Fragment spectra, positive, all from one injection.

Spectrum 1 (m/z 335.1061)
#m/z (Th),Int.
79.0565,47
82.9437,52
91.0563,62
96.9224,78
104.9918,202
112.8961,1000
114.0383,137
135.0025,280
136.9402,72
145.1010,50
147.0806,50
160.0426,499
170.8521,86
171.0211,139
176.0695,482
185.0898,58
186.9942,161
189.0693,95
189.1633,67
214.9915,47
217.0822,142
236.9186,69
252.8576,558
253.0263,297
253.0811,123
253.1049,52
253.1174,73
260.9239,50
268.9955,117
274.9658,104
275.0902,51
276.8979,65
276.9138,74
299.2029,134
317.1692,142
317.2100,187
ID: Composition C16H19N2O4S+; not identified further. Elutes at 23 s.

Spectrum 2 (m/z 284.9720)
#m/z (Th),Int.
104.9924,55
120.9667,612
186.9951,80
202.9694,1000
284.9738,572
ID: Reads as inorganic or metal-containing ion. Elutes at 25 s.

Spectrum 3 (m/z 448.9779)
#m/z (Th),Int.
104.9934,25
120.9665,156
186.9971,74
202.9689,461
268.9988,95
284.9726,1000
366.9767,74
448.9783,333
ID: Reads as inorganic or metal-containing ion. Elutes at 25 s.

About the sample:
Organism: Homo sapiens
Strain: Huh-7
Material: cultured liver cells
Method: positive mode QTOF
Project: Metabolomics Workbench ST000665 - GNPS - Nonalcoholic fatty liver disease (NAFLD) Studies
